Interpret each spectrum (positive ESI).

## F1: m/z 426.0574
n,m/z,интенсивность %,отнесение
1,176.0163,8,C9H6NOS+
2,206.0269,54,C10H8NO2S+
3,221.0379,13,
4,222.0219,100,C10H8NO3S+
5,408.0467,22,C20H14N3O3S2+ (H2O lost)
Result: Tentative composition C20H16N3O4S2+. Estimated probability 0.69. tR 4.8 min.

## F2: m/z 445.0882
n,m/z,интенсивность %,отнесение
1,137.0054,26,C7H5OS+
2,178.0318,3,
3,190.0319,6,C10H8NOS+
4,192.0475,11,C10H10NOS+
5,206.0269,50,C10H8NO2S+
6,207.0344,4,
7,208.0425,70,C10H10NO2S+
8,222.0582,100,C11H12NO2S+
9,367.0567,8,C19H15N2O2S2+ (C2H6O3 lost)
10,395.0516,8,C20H15N2O3S2+ (CH6O2 lost)
11,413.0619,13,C20H17N2O4S2+ (CH4O lost)
Result: Tentative composition C21H21N2O5S2+. Estimated probability 0.84. tR 4.8 min.

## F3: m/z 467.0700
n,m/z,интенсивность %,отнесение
1,181.1008,4,
2,206.0272,4,
3,228.0089,100,C10H7NNaO2S+
4,230.0245,23,
5,435.0443,13,C20H16N2NaO4S2+ (CH4O lost)
6,467.0705,11,precursor
Result: Tentative composition C21H20N2NaO5S2+. Another ion of the same compound would help confirm this. Estimated probability 0.83. tR 4.9 min.

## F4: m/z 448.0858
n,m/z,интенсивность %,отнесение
1,120.0443,15,C7H6NO+
2,121.0283,18,C7H5O2+
3,137.0055,48,C7H5OS+
4,138.0090,23,
5,178.0318,20,C9H8NOS+
6,206.0270,98,C10H8NO2S+
7,207.0302,100,C11H11S2+
8,208.0230,19,C9H6NO5+
9,208.0425,68,C10H10NO2S+
10,209.0264,17,C10H9O3S+
11,209.0458,71,C11H13S2+
12,210.0372,36,C13H8NS+
13,211.0411,22,
14,222.0585,20,C11H12NO2S+
15,223.0616,22,C12H15S2+
16,224.0553,17,
17,225.0584,16,C11H13O3S+
18,416.0580,23,
Result: Tentative composition C21H22NO6S2+. This scan alone may not settle the call. Estimated probability 0.51. tR 4.9 min.

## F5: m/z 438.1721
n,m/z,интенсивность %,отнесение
1,85.0108,9,C4H5S+
2,113.0054,10,C5H5OS+
3,120.0442,17,C7H6NO+
4,141.0697,12,C11H9+
5,155.0853,17,C12H11+
6,169.1011,41,C13H13+
7,178.0320,29,C9H8NOS+
8,179.0855,9,C14H11+
9,190.0319,87,C10H8NOS+
10,193.1010,25,C15H13+
11,195.1167,10,C15H15+
12,204.0476,33,C11H10NOS+
13,206.0264,13,C10H8NO2S+
14,208.0426,33,C10H10NO2S+
15,232.0426,100,C12H10NO2S+
16,384.1420,14,C25H22NOS+ (3 H2O lost)
17,402.1517,76,C25H24NO2S+ (2 H2O lost)
18,420.1624,51,C25H26NO3S+ (H2O lost)
Result: The ion is C25H28NO4S+. This scan alone may not settle the call. Estimated probability 0.92. tR 5.0 min.

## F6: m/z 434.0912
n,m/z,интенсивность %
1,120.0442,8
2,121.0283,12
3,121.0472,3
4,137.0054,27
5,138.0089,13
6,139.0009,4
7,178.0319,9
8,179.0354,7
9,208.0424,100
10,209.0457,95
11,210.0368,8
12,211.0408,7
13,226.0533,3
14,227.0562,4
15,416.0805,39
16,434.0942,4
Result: C20H21N2O5S2+; most likely C20H20N2O5S2 as [M+H]+. No structure assigned. What was isolated is the M+1 isotope of that ion. Estimated probability 0.81. tR 5.0 min.

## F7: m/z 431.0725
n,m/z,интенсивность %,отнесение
1,137.0053,37,C7H5OS+
2,152.0704,15,C8H10NO2+
3,178.0318,10,C9H8NOS+
4,206.0269,31,C10H8NO2S+
5,207.0344,4,
6,208.0424,100,C10H10NO2S+
7,234.0039,9,C11H8NOS2+
8,367.0564,6,C19H15N2O2S2+ (CH2O2 + H2O lost)
9,381.0356,10,C19H13N2O3S2+ (CH6O2 lost)
10,395.0513,4,
11,413.0619,14,C20H17N2O4S2+ (H2O lost)
Result: C20H19N2O5S2+; most likely C20H18N2O5S2 as [M+H]+. No structure assigned. Estimated probability 0.89. tR 5.0 min.

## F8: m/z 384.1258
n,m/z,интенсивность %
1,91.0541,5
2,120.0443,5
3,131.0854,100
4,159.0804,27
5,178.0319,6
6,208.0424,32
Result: Candidate ion formulas, none certain: C21H22NO4S+, score 0.74; C15H23NNaO9+, score 0.24. Top candidate: [M+H]+ of C21H21NO4S. Assuming C21H22NO4S+: peaks explained: 208.0424 C10H10NO2S+, 178.0319 C9H8NOS+, 159.0804 C11H11O+, 131.0854 C10H11+, 120.0443 C7H6NO+, 91.0541 C7H7+. tR 5.0 min.

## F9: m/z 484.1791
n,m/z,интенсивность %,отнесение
1,120.0443,22,C7H6NO+
2,129.0697,20,C10H9+
3,141.0696,24,C11H9+
4,143.0854,7,C11H11+
5,155.0854,23,C12H11+
6,169.1011,13,C13H13+
7,171.1166,13,C13H15+
8,178.0319,27,C9H8NOS+
9,179.0853,20,C14H11+
10,181.1010,16,C14H13+
11,183.0803,11,C13H11O+
12,190.0316,10,C10H8NOS+
13,195.1165,11,C15H15+
14,197.0958,29,C14H13O+
15,199.1116,16,C14H15O+
16,206.0268,13,C10H8NO2S+
17,208.0425,100,C10H10NO2S+
18,261.1096,18,
Result: Tentative composition C26H30NO6S+. Estimated probability 0.56. tR 5.0 min.

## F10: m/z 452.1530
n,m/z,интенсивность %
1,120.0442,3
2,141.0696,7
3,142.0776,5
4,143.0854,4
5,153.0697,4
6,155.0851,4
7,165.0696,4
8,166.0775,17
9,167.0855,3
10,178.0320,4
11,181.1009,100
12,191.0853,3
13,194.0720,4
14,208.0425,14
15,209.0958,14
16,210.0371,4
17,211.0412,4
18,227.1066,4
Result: Low-mass fragments fit 141.0696 C11H9+. Candidate ion formulas, none certain: C19H27NNaO10+, score 0.48; C25H26NO5S+, score 0.42. tR 5.0 min.

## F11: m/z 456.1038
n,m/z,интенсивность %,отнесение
1,120.0446,6,C7H6NO+
2,137.0056,7,C7H5OS+
3,178.0318,14,C9H8NOS+
4,185.0707,15,C11H9N2O+
5,190.0319,19,C10H8NOS+
6,191.0392,6,
7,205.0428,15,C10H9N2OS+
8,206.0268,13,C10H8NO2S+
9,208.0425,15,C10H10NO2S+
10,217.0429,83,C11H9N2OS+
11,218.0507,66,C11H10N2OS+•
12,219.0585,29,C11H11N2OS+
13,220.0430,6,C11H10NO2S+
14,367.0566,16,C19H15N2O2S2+ (C3H7NO2 lost)
15,379.0556,5,C20H15N2O2S2+ (C2H7NO2 lost)
16,395.0514,21,C20H15N2O3S2+ (C2H7NO lost)
17,406.0675,13,C21H16N3O2S2+ (CH6O2 lost)
18,424.0777,100,C21H18N3O3S2+ (CH4O lost)
Result: C22H22N3O4S2+; most likely C22H21N3O4S2 as [M+H]+. No structure assigned. Estimated probability 0.82. tR 5.0 min.

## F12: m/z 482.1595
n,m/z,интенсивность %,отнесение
1,120.0442,19,C7H6NO+
2,141.0696,16,C11H9+
3,155.0855,10,C12H11+
4,157.0649,10,C11H9O+
5,167.0856,7,C13H11+
6,169.1010,41,C13H13+
7,178.0319,23,C9H8NOS+
8,179.0853,13,C14H11+
9,181.1013,7,C14H13+
10,190.0319,20,C10H8NOS+
11,193.1006,12,C15H13+
12,197.0959,36,C14H13O+
13,206.0269,20,C10H8NO2S+
14,208.0424,100,C10H10NO2S+
15,211.1113,12,C15H15O+
16,239.1063,27,C16H15O2+
17,257.1170,13,C16H17O3+
18,266.0139,6,
Result: Tentative composition C26H28NO6S+. Estimated probability 0.56. tR 5.0 min.

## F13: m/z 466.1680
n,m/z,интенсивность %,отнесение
1,141.0696,6,C11H9+
2,153.0697,5,C12H9+
3,155.0854,4,
4,165.0697,5,C13H9+
5,166.0776,10,C13H10+•
6,167.0854,5,C13H11+
7,179.0854,9,C14H11+
8,180.0932,4,
9,181.1009,100,C14H13+
10,195.1166,18,C15H15+
11,208.0425,12,C10H10NO2S+
12,223.1117,5,C16H15O+
13,241.1220,8,C16H17O2+
Result: Tentative composition C26H28NO5S+. This scan alone may not settle the call. Estimated probability 0.89. tR 5.1 min.

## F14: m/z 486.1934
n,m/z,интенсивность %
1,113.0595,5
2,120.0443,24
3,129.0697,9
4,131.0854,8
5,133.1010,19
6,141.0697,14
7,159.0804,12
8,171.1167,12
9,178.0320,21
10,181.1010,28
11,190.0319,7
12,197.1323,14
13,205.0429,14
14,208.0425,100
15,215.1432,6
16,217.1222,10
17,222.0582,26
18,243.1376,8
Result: Low-mass fragments fit 171.1167 C13H15+, 141.0697 C11H9+, 133.1010 C10H13+, 131.0854 C10H11+, 129.0697 C10H9+. Candidate ion formulas, none certain: C26H32NO6S+, score 0.37; C20H33NNaO11+, score 0.18. tR 5.1 min.

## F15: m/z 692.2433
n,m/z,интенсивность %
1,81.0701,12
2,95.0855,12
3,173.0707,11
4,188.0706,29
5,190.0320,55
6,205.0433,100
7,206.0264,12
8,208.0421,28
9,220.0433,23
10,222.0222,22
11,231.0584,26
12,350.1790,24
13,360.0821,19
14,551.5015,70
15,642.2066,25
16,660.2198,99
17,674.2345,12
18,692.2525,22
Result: Losses from the precursor: H2O to 674.2345, CH4O to 660.2198. Low-mass fragments fit 95.0855 C7H11+, 81.0701 C6H9+. tR 5.1 min.

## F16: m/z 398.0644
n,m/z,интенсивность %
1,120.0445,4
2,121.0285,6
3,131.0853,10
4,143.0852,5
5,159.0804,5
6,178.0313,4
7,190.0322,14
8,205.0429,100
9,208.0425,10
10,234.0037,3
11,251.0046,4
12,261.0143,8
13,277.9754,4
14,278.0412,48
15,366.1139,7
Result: Candidate ion formulas, none certain: C15H16N3O8S+, score 0.57. Top candidate: [M+H]+ of C15H15N3O8S. Assuming C15H16N3O8S+: assigned ions: 278.0412 C11H8N3O6+, 208.0425 C10H10NO2S+, 205.0429 C10H9N2OS+, 190.0322 C10H8NOS+, 159.0804 C11H11O+, 143.0852 C11H11+, 131.0853 C10H11+, 121.0285 C7H5O2+. tR 5.2 min.

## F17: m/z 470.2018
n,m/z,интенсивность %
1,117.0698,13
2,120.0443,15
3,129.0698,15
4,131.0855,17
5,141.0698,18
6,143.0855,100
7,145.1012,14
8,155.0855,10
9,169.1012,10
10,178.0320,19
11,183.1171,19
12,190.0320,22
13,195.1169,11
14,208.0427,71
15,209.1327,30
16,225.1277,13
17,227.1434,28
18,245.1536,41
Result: Low-mass fragments fit 169.1012 C13H13+, 155.0855 C12H11+, 145.1012 C11H13+, 143.0855 C11H11+, 141.0698 C11H9+, 131.0855 C10H11+, 129.0698 C10H9+, 117.0698 C9H9+. tR 5.2 min.

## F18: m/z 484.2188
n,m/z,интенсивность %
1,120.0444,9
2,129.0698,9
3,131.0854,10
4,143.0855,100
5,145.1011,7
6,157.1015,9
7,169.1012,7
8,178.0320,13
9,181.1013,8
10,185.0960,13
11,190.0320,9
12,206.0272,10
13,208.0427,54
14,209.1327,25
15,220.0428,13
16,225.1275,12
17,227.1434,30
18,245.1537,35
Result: Candidate ion formulas, none certain: C24H38NO5S2+, score 0.78. Assuming C24H38NO5S2+: fragment formulas: 245.1537 C16H21O2+, 227.1434 C16H19O+, 225.1275 C16H17O+, 220.0428 C11H10NO2S+, 209.1327 C16H17+, 208.0427 C10H10NO2S+, 206.0272 C10H8NO2S+, 190.0320 C10H8NOS+, 185.0960 C13H13O+, 181.1013 C14H13+, 178.0320 C9H8NOS+, 169.1012 C13H13+, 157.1015 C12H13+, 145.1011 C11H13+, 143.0855 C11H11+, 131.0854 C10H11+, 129.0698 C10H9+, 120.0444 C7H6NO+. tR 5.2 min.

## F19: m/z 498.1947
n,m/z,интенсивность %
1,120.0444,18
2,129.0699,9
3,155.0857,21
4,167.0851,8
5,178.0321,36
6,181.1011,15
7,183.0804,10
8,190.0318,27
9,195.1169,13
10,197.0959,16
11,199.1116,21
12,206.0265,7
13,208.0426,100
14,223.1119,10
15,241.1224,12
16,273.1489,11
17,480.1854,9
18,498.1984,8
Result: Candidate ion formulas, none certain: C27H32NO6S+, score 0.78. Assuming C27H32NO6S+: fragments: 480.1854 C27H30NO5S+, 273.1489 C17H21O3+, 241.1224 C16H17O2+, 223.1119 C16H15O+, 208.0426 C10H10NO2S+, 206.0265 C10H8NO2S+, 199.1116 C14H15O+, 197.0959 C14H13O+, 195.1169 C15H15+, 190.0318 C10H8NOS+, 183.0804 C13H11O+, 181.1011 C14H13+, 178.0321 C9H8NOS+, 167.0851 C13H11+, 155.0857 C12H11+, 129.0699 C10H9+, 120.0444 C7H6NO+. tR 5.2 min.

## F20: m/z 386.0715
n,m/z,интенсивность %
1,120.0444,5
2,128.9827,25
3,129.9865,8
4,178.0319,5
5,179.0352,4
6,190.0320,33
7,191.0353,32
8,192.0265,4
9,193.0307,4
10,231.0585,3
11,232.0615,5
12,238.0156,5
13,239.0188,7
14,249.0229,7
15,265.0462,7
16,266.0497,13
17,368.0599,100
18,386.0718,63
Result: Losses from the precursor: H2O to 368.0599. Candidate ion formulas, none certain: C16H15ClF2N3O4+, score 0.18. tR 5.2 min.

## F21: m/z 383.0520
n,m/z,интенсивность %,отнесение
1,100.0216,3,
2,116.9826,4,C4H5S2+
3,120.0443,8,C7H6NO+
4,137.0057,5,C7H5OS+
5,190.0320,85,C10H8NOS+
6,191.0400,3,
7,230.0270,11,C12H8NO2S+
8,232.0425,8,C12H10NO2S+
9,236.0198,63,C11H10NOS2+
10,264.0149,7,C12H10NO2S2+
11,365.0420,5,C19H13N2O2S2+ (H2O lost)
12,383.0519,100,precursor
Result: C19H15N2O3S2+; most likely C19H14N2O3S2 as [M+H]+. No structure assigned. Estimated probability 0.87. tR 5.2 min.
Chance of each structure for C19H14N2O3S2 [M+H]+: 0.08 O=C1N=C(c2ccccc2O)SC1Cc1csc(-c2ccccc2O)n1 (in silico) | 0.03 O=C1N=C(c2ccc(O)cc2)SC1Cc1csc(-c2ccc(O)cc2)n1 (in silico) | 0.89 not listed

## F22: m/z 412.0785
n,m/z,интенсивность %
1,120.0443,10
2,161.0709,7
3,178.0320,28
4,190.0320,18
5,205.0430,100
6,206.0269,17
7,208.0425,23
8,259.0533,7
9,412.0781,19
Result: Candidate ion formulas, none certain: C20H18N3O3S2+, score 0.57. Top candidate: [M+H]+ of C20H17N3O3S2. Assuming C20H18N3O3S2+: fragment formulas: 259.0533 C13H11N2O2S+, 208.0425 C10H10NO2S+, 206.0269 C10H8NO2S+, 205.0430 C10H9N2OS+, 190.0320 C10H8NOS+, 178.0320 C9H8NOS+, 161.0709 C9H9N2O+, 120.0443 C7H6NO+. tR 5.2 min.

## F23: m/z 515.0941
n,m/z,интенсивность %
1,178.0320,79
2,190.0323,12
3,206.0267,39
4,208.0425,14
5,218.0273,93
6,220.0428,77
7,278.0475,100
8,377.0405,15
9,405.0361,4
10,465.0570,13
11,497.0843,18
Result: Losses from the precursor: H2O to 497.0843. Candidate ion formulas, none certain: C24H23N2O7S2+, score 0.18. tR 5.2 min.

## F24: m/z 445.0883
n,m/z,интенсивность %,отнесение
1,101.0055,10,C4H5OS+
2,120.0443,19,C7H6NO+
3,137.0055,27,C7H5OS+
4,178.0320,17,C9H8NOS+
5,190.0320,25,C10H8NOS+
6,192.0476,11,C10H10NOS+
7,206.0274,8,C10H8NO2S+
8,208.0426,100,C10H10NO2S+
9,220.0428,21,C11H10NO2S+
10,222.0583,3,
11,238.0531,97,C11H12NO3S+
12,445.0882,39,precursor
Result: Tentative composition C21H21N2O5S2+. This scan alone may not settle the call. Estimated probability 0.82. tR 5.3 min.

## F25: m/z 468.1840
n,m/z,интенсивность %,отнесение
1,120.0443,15,C7H6NO+
2,129.0696,5,C10H9+
3,137.0054,5,C7H5OS+
4,141.0697,31,C11H9+
5,155.0854,15,C12H11+
6,178.0321,28,C9H8NOS+
7,181.1012,7,C14H13+
8,183.1168,36,C14H15+
9,190.0318,14,C10H8NOS+
10,192.0269,8,
11,193.1012,6,C15H13+
12,197.1323,10,C15H17+
13,207.1166,6,C16H15+
14,208.0426,100,C10H10NO2S+
15,225.1277,9,C16H17O+
16,243.1381,8,C16H19O2+
17,450.1718,9,C26H28NO4S+ (H2O lost)
18,450.2312,19,
Result: C26H30NO5S+; most likely C26H29NO5S as [M+H]+. No structure assigned. Estimated probability 0.84. tR 5.3 min.

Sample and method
Source: Pseudomonas
MS platform: Q Exactive
Study design: Bioactivity-guided fractionation of a crude Pseudomonas extract. The extract was separated by solid-phase extraction steps and numbered fractions, which were analysed by LC-MS/MS.
Fraction: 3
Title: Fractions Pseudomonas
